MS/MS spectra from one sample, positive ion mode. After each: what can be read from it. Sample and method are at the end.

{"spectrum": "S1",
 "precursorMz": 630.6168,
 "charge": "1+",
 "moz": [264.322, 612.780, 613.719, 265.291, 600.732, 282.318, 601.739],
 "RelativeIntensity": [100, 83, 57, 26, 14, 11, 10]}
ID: Composition C42H80NO2+; not identified further. A better scan would help confirm this. Much of the strong signal is not assigned to this ion. Elutes at 63.9 min.

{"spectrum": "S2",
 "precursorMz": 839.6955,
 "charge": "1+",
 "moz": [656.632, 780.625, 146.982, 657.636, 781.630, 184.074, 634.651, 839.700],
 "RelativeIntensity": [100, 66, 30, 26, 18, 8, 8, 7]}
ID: Ion C47H97N2NaO6P+, likely [M+Na]+ of C47H97N2O6P; structure open. Likely class: Sphingolipids. Elutes at 64.1 min.
Peaks: 146.982: C2H5NaO4P+ | 634.651: C42H84NO2+ | 780.625: C44H88NNaO6P+ (loss of C3H9N) | 839.700: C47H97N2NaO6P+ (precursor)

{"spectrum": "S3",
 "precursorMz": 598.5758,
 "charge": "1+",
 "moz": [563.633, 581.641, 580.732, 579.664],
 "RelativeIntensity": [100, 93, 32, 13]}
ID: Ion formula probably C37H76NO4+. Elutes at 64.0 min.

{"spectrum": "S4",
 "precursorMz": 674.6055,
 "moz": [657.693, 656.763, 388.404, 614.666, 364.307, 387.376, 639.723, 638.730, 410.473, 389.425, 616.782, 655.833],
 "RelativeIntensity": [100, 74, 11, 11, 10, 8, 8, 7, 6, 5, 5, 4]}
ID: Likely inorganic or metal-containing ion. Elutes at 64.0 min.

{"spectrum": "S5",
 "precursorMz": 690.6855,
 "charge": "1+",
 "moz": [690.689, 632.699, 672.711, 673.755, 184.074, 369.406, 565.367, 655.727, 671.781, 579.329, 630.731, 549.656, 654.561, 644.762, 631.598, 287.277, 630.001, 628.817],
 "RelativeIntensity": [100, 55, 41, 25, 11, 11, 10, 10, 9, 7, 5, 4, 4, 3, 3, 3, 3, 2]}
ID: Likely inorganic or metal-containing ion. Elutes at 64.1 min.

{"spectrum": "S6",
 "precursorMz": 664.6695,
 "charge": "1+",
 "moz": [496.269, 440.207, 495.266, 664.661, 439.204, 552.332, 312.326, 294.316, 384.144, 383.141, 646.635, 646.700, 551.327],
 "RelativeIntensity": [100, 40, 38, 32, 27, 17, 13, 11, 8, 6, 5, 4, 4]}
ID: Likely inorganic or metal-containing ion. A better scan would help confirm this. Elutes at 64.2 min.

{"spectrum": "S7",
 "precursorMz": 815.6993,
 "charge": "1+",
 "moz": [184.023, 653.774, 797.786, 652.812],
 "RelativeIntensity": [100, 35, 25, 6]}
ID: Ion formula probably C47H96N2O6P+. Elutes at 64.0 min.

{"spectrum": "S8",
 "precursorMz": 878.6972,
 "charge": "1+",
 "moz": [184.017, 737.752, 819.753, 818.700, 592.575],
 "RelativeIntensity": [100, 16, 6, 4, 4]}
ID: Ion formula probably C52H97NO7P+. Elutes at 63.8 min.
Peaks: 184.017: C7H7NO3P+

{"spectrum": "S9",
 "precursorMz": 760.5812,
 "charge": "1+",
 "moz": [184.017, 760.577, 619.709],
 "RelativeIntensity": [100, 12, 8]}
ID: Ion formula probably C42H83NO8P+. A better scan would help confirm this. Elutes at 64.2 min.

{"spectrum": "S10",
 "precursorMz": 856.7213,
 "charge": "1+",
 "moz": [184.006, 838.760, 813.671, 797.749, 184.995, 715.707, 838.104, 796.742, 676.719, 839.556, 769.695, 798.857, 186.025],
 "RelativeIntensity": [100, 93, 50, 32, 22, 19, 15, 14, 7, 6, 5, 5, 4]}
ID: Ion formula probably C50H98NO9+. A better scan would help confirm this. Much of the strong signal is not assigned to this ion. Elutes at 64.4 min.

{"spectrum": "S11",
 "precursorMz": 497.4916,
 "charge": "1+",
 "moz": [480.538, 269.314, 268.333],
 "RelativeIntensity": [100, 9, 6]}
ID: Ion formula probably C32H65O3+. A better scan would help confirm this. Elutes at 63.8 min.

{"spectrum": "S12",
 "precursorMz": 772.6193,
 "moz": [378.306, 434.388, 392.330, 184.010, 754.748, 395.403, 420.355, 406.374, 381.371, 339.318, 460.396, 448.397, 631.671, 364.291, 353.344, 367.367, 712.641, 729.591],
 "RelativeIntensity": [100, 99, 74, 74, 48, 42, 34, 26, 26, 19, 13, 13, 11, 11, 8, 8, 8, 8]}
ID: Probably PE 39:0, C44H88NO8P, as [M+H-H2O]+. A better scan would help confirm this. Elutes at 64.1 min.
Peaks: 353.344: C23H45O2+

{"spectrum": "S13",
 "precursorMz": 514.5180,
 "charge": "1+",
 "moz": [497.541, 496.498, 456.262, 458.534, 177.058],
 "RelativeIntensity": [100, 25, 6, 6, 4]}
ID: Ion formula probably C32H68NO3+. A better scan would help confirm this. Much of the strong signal is not assigned to this ion. Elutes at 63.8 min.

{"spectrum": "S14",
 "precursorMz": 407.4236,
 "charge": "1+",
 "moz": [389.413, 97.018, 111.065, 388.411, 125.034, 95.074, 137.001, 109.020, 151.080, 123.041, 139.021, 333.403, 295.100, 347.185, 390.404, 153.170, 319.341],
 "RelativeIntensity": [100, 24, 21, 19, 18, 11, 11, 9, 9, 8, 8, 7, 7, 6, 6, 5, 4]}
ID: Ion formula probably C28H55O+. Much of the strong signal is not assigned to this ion. Elutes at 63.9 min.

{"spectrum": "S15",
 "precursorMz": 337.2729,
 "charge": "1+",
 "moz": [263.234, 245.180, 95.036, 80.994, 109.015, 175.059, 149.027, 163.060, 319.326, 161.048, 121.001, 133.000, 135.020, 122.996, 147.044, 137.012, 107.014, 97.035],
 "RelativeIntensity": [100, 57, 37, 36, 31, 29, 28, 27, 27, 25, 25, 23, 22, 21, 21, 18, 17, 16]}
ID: Ion formula probably C21H37O3+. Much of the strong signal is not assigned to this ion. Elutes at 63.9 min.

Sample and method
Species: Homo sapiens
Mass spectrometer: LTQ Orbitrap Velos
Material: Calu-3 2B4 cells
Method: lipidomics, positive mode
Time: 24 hours
Treatment: MERS-CoV delta35 mutant infection
Study: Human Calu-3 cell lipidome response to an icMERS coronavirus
